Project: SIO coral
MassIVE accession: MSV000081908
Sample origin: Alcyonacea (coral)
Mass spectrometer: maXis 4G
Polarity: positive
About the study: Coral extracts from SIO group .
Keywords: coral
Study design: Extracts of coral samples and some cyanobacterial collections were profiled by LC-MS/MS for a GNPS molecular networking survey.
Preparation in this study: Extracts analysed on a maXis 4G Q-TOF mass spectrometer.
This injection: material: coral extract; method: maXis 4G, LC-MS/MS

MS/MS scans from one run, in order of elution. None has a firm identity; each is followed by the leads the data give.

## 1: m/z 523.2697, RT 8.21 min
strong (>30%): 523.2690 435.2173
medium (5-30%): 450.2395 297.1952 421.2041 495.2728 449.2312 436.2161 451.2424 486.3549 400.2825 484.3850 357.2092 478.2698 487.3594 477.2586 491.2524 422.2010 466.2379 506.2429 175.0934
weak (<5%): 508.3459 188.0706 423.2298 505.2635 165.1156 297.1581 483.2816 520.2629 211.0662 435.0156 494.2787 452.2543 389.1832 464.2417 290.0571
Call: Ion formula probably C32H35N4O3+. Likely class: Tetrapyrroles and derivatives.
Candidates for C32H34N4O3 [M+H]+, with the chance of each: C=Cc1c2[nH]c(c1C)C=C1NC(=C3c4[nH]c(c(C)c4C(=O)C3C(=O)O)C=c3[nH]c(c(C)c3CC)=C2)C(C)C1C: 0.38; C=Cc1c2[nH]c(c1C)C=C1NC(=C3c4[nH]c(c(C)c4C(=O)C3C(=O)O)C=c3[nH]c(c(C)c3C)=C2)C(CC)C1C: 0.07; C=Cc1c2[nH]c(c1C)C=C1NC(=C3c4[nH]c(c(C)c4C(=O)C3C(=O)O)C=c3cc(C)c([nH]3)=C2)C(CCC)C1C: 0.03; other: 0.52
Annotated peaks: m/z 188.0706 C11H10NO2+; m/z 297.1581 C18H21N2O2+; m/z 297.1952 C19H25N2O+; m/z 357.2092 C25H27NO+•; m/z 389.1832 C24H25N2O3+; m/z 421.2041 C29H27NO2+•; m/z 423.2298 C30H31O2+; m/z 435.2173 C28H27N4O+; m/z 449.2312 C29H29N4O+; m/z 452.2543 C29H32N4O+•; m/z 466.2379 C31H32NO3+; m/z 478.2698 C31H34N4O+•; m/z 495.2728 C31H35N4O2+; m/z 506.2429 C32H32N3O3+; m/z 523.2690 C32H35N4O3+ (precursor)

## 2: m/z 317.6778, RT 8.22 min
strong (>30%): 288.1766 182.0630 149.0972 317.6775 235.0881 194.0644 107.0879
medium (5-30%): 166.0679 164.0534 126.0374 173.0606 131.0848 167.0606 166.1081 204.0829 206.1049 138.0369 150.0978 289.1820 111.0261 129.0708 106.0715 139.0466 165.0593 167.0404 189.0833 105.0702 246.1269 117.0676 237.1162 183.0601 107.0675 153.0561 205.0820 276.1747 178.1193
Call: Small ions: 105.0702 C8H9+. No confident formula. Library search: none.

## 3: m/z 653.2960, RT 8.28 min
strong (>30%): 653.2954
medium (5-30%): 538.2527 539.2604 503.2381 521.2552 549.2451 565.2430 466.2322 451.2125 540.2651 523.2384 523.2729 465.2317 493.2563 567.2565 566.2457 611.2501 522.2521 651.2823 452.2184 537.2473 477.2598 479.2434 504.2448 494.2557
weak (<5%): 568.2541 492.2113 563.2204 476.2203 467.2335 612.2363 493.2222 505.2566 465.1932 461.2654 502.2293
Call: C37H41N4O7+; most likely C37H40N4O7 as [M+H]+. No structure assigned.
Annotated peaks: m/z 465.1932 C30H27NO4+•; m/z 466.2322 C26H32N3O5+; m/z 476.2203 C32H30NO3+; m/z 492.2113 C27H30N3O6+; m/z 494.2557 C35H32N3+; m/z 502.2293 C29H32N3O5+; m/z 503.2381 C29H33N3O5+•; m/z 521.2552 C32H33N4O3+; m/z 522.2521 C36H32N3O+; m/z 523.2384 C36H31N2O2+; m/z 537.2473 C32H33N4O4+; m/z 538.2527 C29H36N3O7+; m/z 539.2604 C29H37N3O7+•; m/z 540.2651 C36H34N3O2+; m/z 563.2204 C37H29N3O3+•; m/z 565.2430 C33H33N4O5+; m/z 567.2565 C33H35N4O5+; m/z 568.2541 C34H36N2O6+•; m/z 611.2501 C34H35N4O7+; m/z 653.2954 C37H41N4O7+ (precursor)

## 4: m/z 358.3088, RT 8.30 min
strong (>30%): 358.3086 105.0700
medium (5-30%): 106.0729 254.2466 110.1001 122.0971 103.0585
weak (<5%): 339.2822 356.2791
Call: C24H40NO+; most likely C24H39NO as [M+H]+. No structure assigned. A better scan would help confirm this.
Annotated peaks: m/z 105.0700 C8H9+; m/z 254.2466 C16H32NO+; m/z 358.3086 C24H40NO+ (precursor)

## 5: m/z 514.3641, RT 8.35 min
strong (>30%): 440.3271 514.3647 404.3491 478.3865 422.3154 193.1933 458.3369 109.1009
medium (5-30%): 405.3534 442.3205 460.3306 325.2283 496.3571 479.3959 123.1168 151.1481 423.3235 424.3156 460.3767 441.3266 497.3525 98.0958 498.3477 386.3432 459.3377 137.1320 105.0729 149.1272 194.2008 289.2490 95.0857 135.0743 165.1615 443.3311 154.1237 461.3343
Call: Neutral losses: HCl to 478.3865, 3 H2O to 460.3306. Small ions: 151.1481 C11H19+, 149.1272 C6H17N2O2+, 137.1320 C10H17+, 123.1168 C9H15+, 109.1009 C8H13+, 98.0958 C6H12N+, 95.0857 C7H11+. No confident formula. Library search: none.

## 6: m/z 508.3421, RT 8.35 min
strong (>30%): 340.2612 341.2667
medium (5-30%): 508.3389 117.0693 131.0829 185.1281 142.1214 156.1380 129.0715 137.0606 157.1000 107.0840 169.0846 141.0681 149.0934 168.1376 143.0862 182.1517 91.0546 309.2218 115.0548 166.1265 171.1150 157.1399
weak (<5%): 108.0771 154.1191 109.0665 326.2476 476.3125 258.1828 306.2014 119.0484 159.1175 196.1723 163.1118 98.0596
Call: Small ions: 157.1000 C12H13+, 156.1380 C9H18NO+, 117.0693 C9H9+, 91.0546 C7H7+. No confident formula. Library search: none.

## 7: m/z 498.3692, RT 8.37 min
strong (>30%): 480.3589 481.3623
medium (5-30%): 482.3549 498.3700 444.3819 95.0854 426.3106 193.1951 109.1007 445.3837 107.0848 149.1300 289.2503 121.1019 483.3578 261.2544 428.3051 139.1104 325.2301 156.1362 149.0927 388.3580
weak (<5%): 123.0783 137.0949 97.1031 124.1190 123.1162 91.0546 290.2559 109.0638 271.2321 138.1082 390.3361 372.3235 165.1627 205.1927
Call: Neutral losses: H2O to 480.3589. Small ions: 109.1007 C8H13+, 107.0848 C8H11+, 95.0854 C7H11+. Tentative formulas, best first: C30H48N3O3+ 0.21. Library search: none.

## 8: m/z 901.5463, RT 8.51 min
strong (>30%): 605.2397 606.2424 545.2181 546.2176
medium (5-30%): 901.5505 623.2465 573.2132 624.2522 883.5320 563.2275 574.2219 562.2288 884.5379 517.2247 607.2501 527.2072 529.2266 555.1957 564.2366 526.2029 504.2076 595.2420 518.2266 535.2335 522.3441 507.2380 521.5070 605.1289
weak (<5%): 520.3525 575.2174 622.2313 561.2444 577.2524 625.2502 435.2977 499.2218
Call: C55H73N4O7+; most likely C55H72N4O7 as [M+H]+. No structure assigned. Likely class: Tetrapyrroles and derivatives.
Candidates for C55H72N4O7 [M+H]+, with the chance of each: C=Cc1c(C)c2cc3nc(c4c5[nH]c(cc6nc(cc1[nH]2)C(C=O)=C6CC)c(C)c5C(=O)C4(O)C(=O)OC)C(CCC(=O)OCC=C(C)CCCC(C)CCCC(C)CCCC(C)C)C3C: 0.31; other: 0.69
Annotated peaks: m/z 435.2977 C28H39N2O2+; m/z 499.2218 C30H31N2O5+; m/z 518.2266 C29H32N3O6+; m/z 520.3525 C32H46N3O3+; m/z 535.2335 C32H31N4O4+; m/z 545.2181 C33H29N4O4+; m/z 562.2288 C34H32N3O5+; m/z 563.2275 C33H31N4O5+; m/z 564.2366 C35H34NO6+; m/z 573.2132 C34H29N4O5+; m/z 574.2219 C36H32NO6+; m/z 575.2174 C35H31N2O6+; m/z 595.2420 C35H35N2O7+; m/z 605.2397 C35H33N4O6+; m/z 607.2501 C35H35N4O6+; m/z 623.2465 C35H35N4O7+; m/z 883.5320 C55H71N4O6+; m/z 901.5505 C55H73N4O7+ (precursor)

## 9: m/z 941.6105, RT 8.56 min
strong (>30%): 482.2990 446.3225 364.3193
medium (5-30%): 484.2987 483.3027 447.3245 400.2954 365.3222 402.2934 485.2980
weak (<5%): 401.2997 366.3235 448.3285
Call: C50H92Cl2N2NaO8+; most likely C25H46ClNO4 as [2M+Na]+. No structure assigned. Another ion of the same compound would help confirm this.
Annotated peaks: m/z 446.3225 C25H45NNaO4+

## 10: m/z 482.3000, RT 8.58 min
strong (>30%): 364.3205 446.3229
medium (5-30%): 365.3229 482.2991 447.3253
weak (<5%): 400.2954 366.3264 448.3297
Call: C25H46ClNNaO4+; most likely C25H46ClNO4 as [M+Na]+. No structure assigned.
Candidates for C25H46ClNO4 [M+Na]+, with the chance of each: CCCCCCCCC(Cl)CCCCC=CCCC(=O)N(C)C(COC)COC(C)=O (in silico): 0.16; CCCCCCC(Cl)CCCCCCC=CCCC(=O)N(C)C(COC)COC(C)=O (in silico): 0.03; other: 0.81
Annotated peaks: m/z 364.3205 C23H42NO2+; m/z 446.3229 C25H45NNaO4+; m/z 482.2991 C25H46ClNNaO4+ (precursor)

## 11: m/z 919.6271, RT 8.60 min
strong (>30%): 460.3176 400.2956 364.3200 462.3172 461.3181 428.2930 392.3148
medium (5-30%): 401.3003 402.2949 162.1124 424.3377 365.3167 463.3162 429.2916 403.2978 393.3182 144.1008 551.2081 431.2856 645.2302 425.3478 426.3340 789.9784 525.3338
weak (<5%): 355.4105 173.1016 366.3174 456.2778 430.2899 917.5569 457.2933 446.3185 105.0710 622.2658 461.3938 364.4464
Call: C50H93Cl2N2O8+; most likely C25H46ClNO4 as [2M+H]+. No structure assigned. Another ion of the same compound would help confirm this.
Annotated peaks: m/z 144.1008 C7H14NO2+; m/z 162.1124 C7H16NO3+; m/z 364.3200 C23H42NO2+; m/z 365.3167 C22H41N2O2+; m/z 392.3148 C24H42NO3+; m/z 400.2956 C23H43ClNO2+; m/z 426.3340 C28H44NO2+; m/z 429.2916 C28H42ClO+; m/z 456.2778 C26H44Cl2NO+

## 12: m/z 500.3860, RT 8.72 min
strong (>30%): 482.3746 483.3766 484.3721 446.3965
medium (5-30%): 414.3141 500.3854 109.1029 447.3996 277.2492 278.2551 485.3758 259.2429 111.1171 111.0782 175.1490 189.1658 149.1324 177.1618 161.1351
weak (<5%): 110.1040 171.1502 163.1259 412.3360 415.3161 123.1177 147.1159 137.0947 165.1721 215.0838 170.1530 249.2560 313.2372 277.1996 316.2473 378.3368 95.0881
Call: Neutral losses: H2O to 482.3746. Small ions: 149.1324 C11H17+, 111.1171 C8H15+. No confident formula. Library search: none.

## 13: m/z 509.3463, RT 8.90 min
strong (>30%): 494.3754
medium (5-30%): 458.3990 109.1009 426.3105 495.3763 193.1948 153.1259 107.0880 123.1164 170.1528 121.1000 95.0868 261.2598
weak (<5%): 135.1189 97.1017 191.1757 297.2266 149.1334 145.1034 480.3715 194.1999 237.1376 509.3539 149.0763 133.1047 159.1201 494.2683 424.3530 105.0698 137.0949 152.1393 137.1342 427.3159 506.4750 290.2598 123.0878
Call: Small ions: 123.1164 C9H15+, 121.1000 C9H13+, 109.1009 C8H13+. No confident formula. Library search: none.

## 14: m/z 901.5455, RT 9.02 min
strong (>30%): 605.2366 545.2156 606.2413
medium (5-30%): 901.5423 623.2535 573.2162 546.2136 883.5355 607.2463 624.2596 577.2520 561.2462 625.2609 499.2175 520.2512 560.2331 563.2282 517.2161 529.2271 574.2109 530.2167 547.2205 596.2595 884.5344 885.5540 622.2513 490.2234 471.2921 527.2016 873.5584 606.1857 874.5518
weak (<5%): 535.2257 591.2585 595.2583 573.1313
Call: C55H73N4O7+; most likely C55H72N4O7 as [M+H]+. No structure assigned. Likely class: Tetrapyrroles and derivatives.
Candidates for C55H72N4O7 [M+H]+, with the chance of each: C=Cc1c(C)c2cc3nc(c4c5[nH]c(cc6nc(cc1[nH]2)C(C=O)=C6CC)c(C)c5C(=O)C4(O)C(=O)OC)C(CCC(=O)OCC=C(C)CCCC(C)CCCC(C)CCCC(C)C)C3C: 0.31; other: 0.69
Annotated peaks: m/z 499.2175 C25H31N4O7+; m/z 530.2167 C31H32NO7+; m/z 545.2156 C33H29N4O4+; m/z 546.2136 C34H30N2O5+•; m/z 561.2462 C34H33N4O4+; m/z 563.2282 C33H31N4O5+; m/z 591.2585 C35H35N4O5+; m/z 596.2595 C36H38NO7+; m/z 605.2366 C35H33N4O6+; m/z 622.2513 C36H36N3O7+; m/z 625.2609 C35H37N4O7+; m/z 883.5355 C55H71N4O6+; m/z 901.5423 C55H73N4O7+ (precursor)

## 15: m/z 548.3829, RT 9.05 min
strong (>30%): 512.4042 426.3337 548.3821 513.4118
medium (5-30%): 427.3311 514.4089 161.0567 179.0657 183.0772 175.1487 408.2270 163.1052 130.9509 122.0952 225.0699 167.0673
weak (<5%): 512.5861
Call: Neutral losses: HCl to 512.4042. Small ions: 122.0952 C8H12N+. No confident formula. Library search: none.

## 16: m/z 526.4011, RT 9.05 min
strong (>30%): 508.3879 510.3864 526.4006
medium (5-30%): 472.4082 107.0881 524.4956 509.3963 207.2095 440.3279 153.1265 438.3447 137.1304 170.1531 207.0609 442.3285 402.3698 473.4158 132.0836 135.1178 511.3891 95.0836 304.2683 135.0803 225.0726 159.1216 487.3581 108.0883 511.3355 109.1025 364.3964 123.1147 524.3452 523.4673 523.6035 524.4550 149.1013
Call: Neutral losses: H2O to 508.3879. Small ions: 135.0803 C9H11O+. No confident formula. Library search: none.
